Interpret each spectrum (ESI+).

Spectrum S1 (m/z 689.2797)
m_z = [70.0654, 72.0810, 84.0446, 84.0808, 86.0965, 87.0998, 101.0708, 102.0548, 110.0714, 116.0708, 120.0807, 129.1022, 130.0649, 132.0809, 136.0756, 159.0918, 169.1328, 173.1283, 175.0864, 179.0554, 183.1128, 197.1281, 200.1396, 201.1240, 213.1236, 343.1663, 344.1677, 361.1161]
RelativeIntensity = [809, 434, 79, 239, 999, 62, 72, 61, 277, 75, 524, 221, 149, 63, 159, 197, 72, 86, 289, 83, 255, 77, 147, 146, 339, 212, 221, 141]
assignment = ["C4H8N+", "C4H10N+", "C4H6NO+", "C5H10N+", "C5H12N+", "", "C4H9N2O+", "C4H8NO2+", "C5H8N3+", "C5H10NO2+", "C8H10N+", "C6H13N2O+", "C9H8N+", "C9H10N+", "C8H10NO+", "C10H11N2+", "C9H17N2O+", "C8H17N2O2+", "C10H11N2O+", "", "C9H15N2O2+", "C10H17N2O2+", "C9H18N3O2+", "", "C10H17N2O3+", "", "", ""]
What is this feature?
Tentative composition C34H42N4NaO10+. Another ion of the same compound would help confirm this. RT 195 s.

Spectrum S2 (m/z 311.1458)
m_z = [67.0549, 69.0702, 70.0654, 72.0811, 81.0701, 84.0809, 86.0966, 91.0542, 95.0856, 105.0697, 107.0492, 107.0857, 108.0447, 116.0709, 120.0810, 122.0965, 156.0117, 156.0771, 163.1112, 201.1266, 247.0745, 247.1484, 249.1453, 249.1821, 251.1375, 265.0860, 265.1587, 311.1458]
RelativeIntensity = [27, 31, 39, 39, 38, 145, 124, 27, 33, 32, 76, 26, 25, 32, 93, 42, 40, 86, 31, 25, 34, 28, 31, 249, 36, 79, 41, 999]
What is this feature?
Low-mass fragments fit 116.0709 C5H10NO2+, 108.0447 C6H6NO+, 107.0857 C8H11+, 107.0492 C7H7O+, 105.0697 C8H9+, 95.0856 C7H11+, 91.0542 C7H7+, 86.0966 C5H12N+, 84.0809 C5H10N+, 81.0701 C6H9+, 72.0811 C4H10N+, 70.0654 C4H8N+, 69.0702 C5H9+, 67.0549 C5H7+. No formula scored well. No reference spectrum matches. RT 195 s.

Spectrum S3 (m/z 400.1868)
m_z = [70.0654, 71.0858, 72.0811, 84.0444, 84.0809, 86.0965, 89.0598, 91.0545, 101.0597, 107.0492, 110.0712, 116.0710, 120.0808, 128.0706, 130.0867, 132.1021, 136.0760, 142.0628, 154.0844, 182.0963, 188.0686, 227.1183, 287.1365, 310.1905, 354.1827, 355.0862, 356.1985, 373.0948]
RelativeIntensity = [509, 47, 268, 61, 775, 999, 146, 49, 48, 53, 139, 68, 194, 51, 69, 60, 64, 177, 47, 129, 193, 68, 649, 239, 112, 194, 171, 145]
assignment = ["C4H8N+", "C5H11+", "C4H10N+", "C4H6NO+", "C5H10N+", "C5H12N+", "", "C7H7+", "C5H9O2+", "C7H7O+", "C5H8N3+", "C5H10NO2+", "C8H10N+", "C6H10NO2+", "C6H12NO2+", "C6H14NO2+", "C8H10NO+", "", "", "C13H12N+", "", "C14H15N2O+", "", "C19H24N3O+ (loss of C2H2O4)", "C20H24N3O3+ (loss of CH2O2)", "", "C20H26N3O3+ (loss of CO2)", ""]
Best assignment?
Tentative composition C21H26N3O5+. RT 196 s.

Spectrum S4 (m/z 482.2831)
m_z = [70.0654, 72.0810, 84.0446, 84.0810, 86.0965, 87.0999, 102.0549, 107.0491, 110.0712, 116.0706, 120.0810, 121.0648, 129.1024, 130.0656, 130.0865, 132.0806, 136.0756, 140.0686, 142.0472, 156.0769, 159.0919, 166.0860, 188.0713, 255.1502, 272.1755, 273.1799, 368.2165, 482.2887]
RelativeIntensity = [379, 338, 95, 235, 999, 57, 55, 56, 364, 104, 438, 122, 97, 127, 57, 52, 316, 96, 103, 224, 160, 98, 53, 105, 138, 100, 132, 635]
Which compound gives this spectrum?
Low-mass fragments fit 159.0919 C10H11N2+, 136.0756 C8H10NO+, 132.0806 C9H10N+, 130.0865 C6H12NO2+, 130.0656 C9H8N+, 129.1024 C6H13N2O+, 121.0648 C8H9O+, 120.0810 C8H10N+, 116.0706 C5H10NO2+, 110.0712 C5H8N3+, 107.0491 C7H7O+, 102.0549 C4H8NO2+, 86.0965 C5H12N+, 84.0810 C5H10N+, 84.0446 C4H6NO+, 72.0810 C4H10N+, 70.0654 C4H8N+. Formula candidates: C24H40N3O7+, score 0.21. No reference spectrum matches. RT 196 s.

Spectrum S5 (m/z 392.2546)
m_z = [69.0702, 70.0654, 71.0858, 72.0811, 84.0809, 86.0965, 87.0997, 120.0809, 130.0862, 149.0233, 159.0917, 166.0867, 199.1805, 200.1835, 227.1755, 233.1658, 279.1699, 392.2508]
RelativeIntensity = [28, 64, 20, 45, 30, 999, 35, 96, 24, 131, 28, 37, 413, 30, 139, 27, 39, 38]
assignment = ["", "C4H8N+", "", "C4H10N+", "", "C5H12N+", "", "C8H10N+", "", "C8H5O3+", "", "", "C11H23N2O+", "", "C12H23N2O2+", "", "", "precursor"]
Identity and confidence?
[M+H]+ of C21H33N3O4; a weak lead is Leu-Leu-Phe, CC(C)CC(N)C(=O)NC(CC(C)C)C(=O)NC(Cc1ccccc1)C(=O)O or something close to it. Class: Polypeptides. RT 197 s.
Possible structures for C21H33N3O4 [M+H]+ (probability): Leu-Leu-Phe, CC(C)CC(N)C(=O)NC(CC(C)C)C(=O)NC(Cc1ccccc1)C(=O)O (0.21); Ile-Leu-Phe, CCC(C)C(N)C(=O)NC(CC(C)C)C(=O)NC(Cc1ccccc1)C(=O)O (0.05); Leu-Ile-Phe, CCC(C)C(NC(=O)C(N)CC(C)C)C(=O)NC(Cc1ccccc1)C(=O)O (0.05); Ile-Ile-Phe, CCC(C)C(N)C(=O)NC(C(=O)NC(Cc1ccccc1)C(=O)O)C(C)CC (0.04); something else (0.65)

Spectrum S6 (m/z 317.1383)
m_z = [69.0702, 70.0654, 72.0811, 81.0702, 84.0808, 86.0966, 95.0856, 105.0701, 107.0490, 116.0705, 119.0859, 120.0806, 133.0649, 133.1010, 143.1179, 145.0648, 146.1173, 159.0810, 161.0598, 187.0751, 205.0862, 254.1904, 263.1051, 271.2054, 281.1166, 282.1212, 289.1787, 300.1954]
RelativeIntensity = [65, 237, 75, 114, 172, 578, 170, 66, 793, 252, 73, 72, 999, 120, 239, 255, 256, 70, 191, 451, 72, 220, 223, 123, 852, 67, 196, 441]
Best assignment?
Neutral losses: 2 H2O to 281.1166. Low-mass fragments fit 143.1179 C7H15N2O+, 133.1010 C10H13+, 120.0806 C8H10N+, 119.0859 C9H11+, 116.0705 C5H10NO2+, 105.0701 C8H9+, 95.0856 C7H11+, 86.0966 C5H12N+, 84.0808 C5H10N+, 81.0702 C6H9+, 72.0811 C4H10N+, 70.0654 C4H8N+, 69.0702 C5H9+. No formula scored well. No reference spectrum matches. RT 198 s.

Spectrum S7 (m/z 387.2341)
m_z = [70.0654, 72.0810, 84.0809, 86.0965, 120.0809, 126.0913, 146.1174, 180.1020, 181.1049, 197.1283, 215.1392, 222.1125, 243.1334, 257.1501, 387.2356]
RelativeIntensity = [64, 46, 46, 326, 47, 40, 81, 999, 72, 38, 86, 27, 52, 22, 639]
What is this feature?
Low-mass fragments fit 86.0965 C5H12N+, 70.0654 C4H8N+. No formula scored well. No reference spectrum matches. RT 198 s.

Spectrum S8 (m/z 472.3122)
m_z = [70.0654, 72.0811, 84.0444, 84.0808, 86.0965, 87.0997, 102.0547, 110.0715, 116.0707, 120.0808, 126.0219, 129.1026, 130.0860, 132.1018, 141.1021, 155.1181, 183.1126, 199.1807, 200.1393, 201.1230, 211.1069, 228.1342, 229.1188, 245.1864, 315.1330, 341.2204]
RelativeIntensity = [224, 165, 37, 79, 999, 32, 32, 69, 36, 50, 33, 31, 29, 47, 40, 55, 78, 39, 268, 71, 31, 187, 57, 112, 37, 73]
assignment = ["C4H8N+", "C4H10N+", "", "C5H10N+", "C5H12N+", "", "", "C5H8N3+", "", "C8H10N+", "", "", "", "C6H14NO2+", "C7H13N2O+", "C8H15N2O+", "C9H15N2O2+", "", "C9H18N3O2+", "C9H17N2O3+", "", "C10H18N3O3+", "C10H17N2O4+", "C12H25N2O3+", "", ""]
Annotation?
Ion C22H42N5O6+, likely [M+H]+ of C22H41N5O6; structure open. RT 198 s.

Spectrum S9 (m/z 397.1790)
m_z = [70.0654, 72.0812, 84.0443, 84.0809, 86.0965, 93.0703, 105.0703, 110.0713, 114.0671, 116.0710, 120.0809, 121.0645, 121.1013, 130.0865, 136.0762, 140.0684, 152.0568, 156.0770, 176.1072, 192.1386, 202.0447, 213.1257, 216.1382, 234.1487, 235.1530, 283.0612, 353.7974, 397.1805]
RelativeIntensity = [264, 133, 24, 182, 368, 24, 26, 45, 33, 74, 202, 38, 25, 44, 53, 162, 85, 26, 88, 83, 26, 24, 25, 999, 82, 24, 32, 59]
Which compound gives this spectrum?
Low-mass fragments fit 136.0762 C8H10NO+, 120.0809 C8H10N+, 116.0710 C5H10NO2+, 86.0965 C5H12N+, 84.0809 C5H10N+, 72.0812 C4H10N+, 70.0654 C4H8N+. No formula scored well. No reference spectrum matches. RT 198 s.

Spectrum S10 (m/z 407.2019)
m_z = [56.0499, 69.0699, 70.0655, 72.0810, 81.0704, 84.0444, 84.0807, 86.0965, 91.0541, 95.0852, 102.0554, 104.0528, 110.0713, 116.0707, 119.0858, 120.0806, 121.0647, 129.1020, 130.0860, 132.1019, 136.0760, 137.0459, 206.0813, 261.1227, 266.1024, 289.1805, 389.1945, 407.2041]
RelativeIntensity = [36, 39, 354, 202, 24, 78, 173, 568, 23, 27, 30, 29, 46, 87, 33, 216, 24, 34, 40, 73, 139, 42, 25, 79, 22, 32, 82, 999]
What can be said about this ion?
Formula candidates: C17H31N2O9+, score 0.77. The first would be C17H30N2O9 as [M+H]+. Under C17H31N2O9+: assigned ions: 261.1227 C14H17N2O3+, 206.0813 C11H12NO3+, 136.0760 C8H10NO+, 132.1019 C6H14NO2+, 130.0860 C6H12NO2+, 129.1020 C6H13N2O+, 121.0647 C8H9O+, 120.0806 C8H10N+, 119.0858 C9H11+, 116.0707 C5H10NO2+, 102.0554 C4H8NO2+, 95.0852 C7H11+, 86.0965 C5H12N+, 84.0807 C5H10N+, 84.0444 C4H6NO+, 81.0704 C6H9+, 72.0810 C4H10N+, 70.0655 C4H8N+, 69.0699 C5H9+, 56.0499 C3H6N+. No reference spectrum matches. RT 199 s.

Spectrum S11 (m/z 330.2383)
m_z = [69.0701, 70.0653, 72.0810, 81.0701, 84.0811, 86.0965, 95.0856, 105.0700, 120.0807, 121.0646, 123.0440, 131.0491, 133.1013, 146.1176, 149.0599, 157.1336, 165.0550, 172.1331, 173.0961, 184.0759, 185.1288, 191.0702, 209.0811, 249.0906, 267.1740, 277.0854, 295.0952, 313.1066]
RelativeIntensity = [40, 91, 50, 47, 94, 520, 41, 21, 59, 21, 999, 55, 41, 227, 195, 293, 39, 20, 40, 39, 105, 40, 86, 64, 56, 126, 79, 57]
assignment = ["", "C4H8N+", "C4H10N+", "C6H9+", "C5H10N+", "C5H12N+", "C7H11+", "", "C8H10N+", "", "C7H7O2+", "C9H7O+", "C10H13+", "C7H16NO2+", "C9H9O2+", "C8H17N2O+", "", "", "C12H13O+", "", "C9H17N2O2+", "", "", "", "", "", "", ""]
What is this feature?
Ion C16H32N3O4+, likely [M+H]+ of C16H31N3O4; structure open. RT 200 s.

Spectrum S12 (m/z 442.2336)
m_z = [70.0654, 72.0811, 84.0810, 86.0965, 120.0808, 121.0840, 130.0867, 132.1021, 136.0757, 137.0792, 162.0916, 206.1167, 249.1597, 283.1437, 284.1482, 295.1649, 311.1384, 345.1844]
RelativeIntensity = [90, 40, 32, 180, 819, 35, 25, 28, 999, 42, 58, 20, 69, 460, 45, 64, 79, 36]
assignment = ["C4H8N+", "", "", "C5H12N+", "C8H10N+", "", "", "", "C8H10NO+", "", "C10H12NO+", "", "C14H21N2O2+", "C17H19N2O2+", "", "C15H23N2O4+", "C18H19N2O3+", ""]
Which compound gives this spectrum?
Ion C24H32N3O5+, likely [M+H]+ of C24H31N3O5; structure open. RT 200 s.
Possible structures for C24H31N3O5 [M+H]+ (probability): Tyr-Phe-Leu, CC(C)CC(NC(=O)C(Cc1ccccc1)NC(=O)C(N)Cc1ccc(O)cc1)C(=O)O (0.09); Phe-Tyr-Leu, CC(C)CC(NC(=O)C(Cc1ccc(O)cc1)NC(=O)C(N)Cc1ccccc1)C(=O)O (0.08); Phe-Tyr-Ile, CCC(C)C(NC(=O)C(Cc1ccc(O)cc1)NC(=O)C(N)Cc1ccccc1)C(=O)O (0.06); Tyr-Phe-Ile, CCC(C)C(NC(=O)C(Cc1ccccc1)NC(=O)C(N)Cc1ccc(O)cc1)C(=O)O (0.04); something else (0.73)

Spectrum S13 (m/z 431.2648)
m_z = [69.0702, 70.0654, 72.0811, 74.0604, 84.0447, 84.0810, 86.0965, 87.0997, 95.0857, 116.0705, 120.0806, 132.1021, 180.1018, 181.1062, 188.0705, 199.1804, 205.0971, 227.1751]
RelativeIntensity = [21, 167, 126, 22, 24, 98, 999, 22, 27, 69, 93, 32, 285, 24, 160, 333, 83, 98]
assignment = ["", "C4H8N+", "C4H10N+", "", "", "C5H10N+", "C5H12N+", "", "", "C5H10NO2+", "C8H10N+", "", "C10H14NO2+", "", "C11H10NO2+", "C11H23N2O+", "C11H13N2O2+", "C12H23N2O2+"]
What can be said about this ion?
Ion C23H35N4O4+, likely [M+H]+ of C23H34N4O4; structure open. Class: Polypeptides. RT 203 s.
Possible structures for C23H34N4O4 [M+H]+ (probability): CC(C)CC(N)C(=O)NC(CC(C)C)C(=O)NC(Cc1c[nH]c2ccccc12)C(=O)O (0.17); CCC(C)C(N)C(=O)NC(CC(C)C)C(=O)NC(Cc1c[nH]c2ccccc12)C(=O)O (0.12); CCC(C)C(NC(=O)C(N)CC(C)C)C(=O)NC(Cc1c[nH]c2ccccc12)C(=O)O (0.10); CCC(C)C(N)C(=O)NC(C(=O)NC(Cc1c[nH]c2ccccc12)C(=O)O)C(C)CC (0.08); something else (0.53)

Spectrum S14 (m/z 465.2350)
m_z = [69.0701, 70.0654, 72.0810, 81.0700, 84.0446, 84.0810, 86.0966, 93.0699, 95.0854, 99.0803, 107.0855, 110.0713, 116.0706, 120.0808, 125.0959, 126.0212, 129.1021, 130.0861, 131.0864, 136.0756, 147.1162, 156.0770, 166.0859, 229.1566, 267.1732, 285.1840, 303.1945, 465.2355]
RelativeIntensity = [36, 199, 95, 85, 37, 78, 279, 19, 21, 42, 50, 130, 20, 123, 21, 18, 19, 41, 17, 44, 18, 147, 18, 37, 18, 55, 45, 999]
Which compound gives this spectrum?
Low-mass fragments fit 147.1162 C11H15+, 120.0808 C8H10N+, 116.0706 C5H10NO2+, 107.0855 C8H11+, 95.0854 C7H11+, 93.0699 C7H9+, 86.0966 C5H12N+, 84.0810 C5H10N+, 84.0446 C4H6NO+, 81.0700 C6H9+, 72.0810 C4H10N+, 70.0654 C4H8N+, 69.0701 C5H9+. No formula scored well. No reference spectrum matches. RT 203 s.

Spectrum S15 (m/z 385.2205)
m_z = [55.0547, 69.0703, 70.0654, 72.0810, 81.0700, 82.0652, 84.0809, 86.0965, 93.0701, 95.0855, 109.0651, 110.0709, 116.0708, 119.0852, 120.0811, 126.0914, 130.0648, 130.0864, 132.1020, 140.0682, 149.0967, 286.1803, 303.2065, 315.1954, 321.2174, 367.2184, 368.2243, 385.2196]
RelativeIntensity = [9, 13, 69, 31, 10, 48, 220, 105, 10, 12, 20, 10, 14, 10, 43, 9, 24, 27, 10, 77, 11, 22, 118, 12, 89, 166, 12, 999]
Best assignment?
Low-mass fragments fit 130.0864 C6H12NO2+, 130.0648 C9H8N+, 120.0811 C8H10N+, 116.0708 C5H10NO2+, 109.0651 C7H9O+, 95.0855 C7H11+, 86.0965 C5H12N+, 84.0809 C5H10N+, 82.0652 C5H8N+, 72.0810 C4H10N+, 70.0654 C4H8N+, 69.0703 C5H9+. No formula scored well. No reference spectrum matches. RT 203 s.

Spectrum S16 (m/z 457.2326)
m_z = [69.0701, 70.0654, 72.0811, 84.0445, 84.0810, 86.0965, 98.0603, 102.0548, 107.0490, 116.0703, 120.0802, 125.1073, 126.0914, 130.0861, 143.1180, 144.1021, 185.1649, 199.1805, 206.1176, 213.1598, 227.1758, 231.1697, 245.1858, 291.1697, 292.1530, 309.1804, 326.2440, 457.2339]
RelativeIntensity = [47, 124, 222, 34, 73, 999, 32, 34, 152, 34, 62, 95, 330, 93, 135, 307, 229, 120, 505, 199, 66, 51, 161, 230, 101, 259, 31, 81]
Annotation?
Formula candidates: C25H33N2O6+, score 0.54. Under C25H33N2O6+: assigned ions: 309.1804 C16H25N2O4+, 292.1530 C16H22NO4+, 291.1697 C16H23N2O3+, 245.1858 C12H25N2O3+, 231.1697 C11H23N2O3+, 227.1758 C12H23N2O2+, 213.1598 C11H21N2O2+, 206.1176 C12H16NO2+, 199.1805 C11H23N2O+, 185.1649 C10H21N2O+, 144.1021 C7H14NO2+, 143.1180 C7H15N2O+, 130.0861 C6H12NO2+, 126.0914 C7H12NO+, 125.1073 C7H13N2+, 120.0802 C8H10N+, 107.0490 C7H7O+, 86.0965 C5H12N+, 84.0810 C5H10N+, 72.0811 C4H10N+, 70.0654 C4H8N+, 69.0701 C5H9+. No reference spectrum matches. RT 204 s.

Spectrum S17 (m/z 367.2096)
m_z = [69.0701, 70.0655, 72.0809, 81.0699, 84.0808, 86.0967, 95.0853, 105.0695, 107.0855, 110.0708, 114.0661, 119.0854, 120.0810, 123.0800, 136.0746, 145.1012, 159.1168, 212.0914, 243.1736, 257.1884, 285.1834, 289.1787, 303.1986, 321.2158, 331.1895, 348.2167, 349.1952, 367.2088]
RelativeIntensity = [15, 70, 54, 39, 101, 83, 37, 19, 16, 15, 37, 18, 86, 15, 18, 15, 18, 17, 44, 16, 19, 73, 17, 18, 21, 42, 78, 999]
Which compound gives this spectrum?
Neutral losses: 2 H2O to 331.1895. Low-mass fragments fit 159.1168 C12H15+, 145.1012 C11H13+, 120.0810 C8H10N+, 119.0854 C9H11+, 114.0661 C4H8N3O+, 110.0708 C5H8N3+, 107.0855 C8H11+, 105.0695 C8H9+, 95.0853 C7H11+, 86.0967 C5H12N+, 84.0808 C5H10N+, 81.0699 C6H9+, 72.0809 C4H10N+, 70.0655 C4H8N+, 69.0701 C5H9+. No formula scored well. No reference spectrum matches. RT 204 s.

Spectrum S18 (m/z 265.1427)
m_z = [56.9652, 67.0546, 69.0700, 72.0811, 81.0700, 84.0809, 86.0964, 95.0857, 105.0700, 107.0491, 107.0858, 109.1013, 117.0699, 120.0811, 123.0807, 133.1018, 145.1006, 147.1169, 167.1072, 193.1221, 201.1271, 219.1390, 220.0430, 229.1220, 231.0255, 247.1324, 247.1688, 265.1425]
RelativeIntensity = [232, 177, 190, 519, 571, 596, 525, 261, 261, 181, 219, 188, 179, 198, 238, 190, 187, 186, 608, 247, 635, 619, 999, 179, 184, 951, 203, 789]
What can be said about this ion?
Neutral losses: H2O to 247.1324, 2 H2O to 229.1220, CH2O2 + H2O to 201.1271, C5H8O4 to 133.1018. Low-mass fragments fit 167.1072 C10H15O2+, 147.1169 C11H15+, 145.1006 C11H13+, 133.1018 C10H13+, 123.0807 C8H11O+, 120.0811 C8H10N+, 117.0699 C9H9+, 109.1013 C8H13+, 107.0858 C8H11+, 107.0491 C7H7O+, 105.0700 C8H9+, 95.0857 C7H11+, 86.0964 C5H12N+, 84.0809 C5H10N+, 81.0700 C6H9+, 72.0811 C4H10N+, 69.0700 C5H9+, 67.0546 C5H7+. No formula scored well. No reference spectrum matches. RT 204 s.

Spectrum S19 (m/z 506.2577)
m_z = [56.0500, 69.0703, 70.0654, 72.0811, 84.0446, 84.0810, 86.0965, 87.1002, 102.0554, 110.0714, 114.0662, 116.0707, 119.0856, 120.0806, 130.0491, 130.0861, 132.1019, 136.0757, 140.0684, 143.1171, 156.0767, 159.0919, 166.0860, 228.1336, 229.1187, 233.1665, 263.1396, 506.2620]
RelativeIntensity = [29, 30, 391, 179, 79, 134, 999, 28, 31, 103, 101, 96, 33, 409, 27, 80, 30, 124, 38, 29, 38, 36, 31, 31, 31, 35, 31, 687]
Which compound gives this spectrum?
Low-mass fragments fit 136.0757 C8H10NO+, 120.0806 C8H10N+, 116.0707 C5H10NO2+, 86.0965 C5H12N+, 84.0810 C5H10N+, 84.0446 C4H6NO+, 72.0811 C4H10N+, 70.0654 C4H8N+. No formula scored well. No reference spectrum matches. RT 206 s.

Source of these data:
Sample origin: Mus musculus
Acquired on: Q Exactive
Preparation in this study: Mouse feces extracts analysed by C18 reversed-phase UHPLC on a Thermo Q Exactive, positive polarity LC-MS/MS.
Material: feces
Genotype: wild type
Medium: normal chow diet
Project: SEED - Fpr1
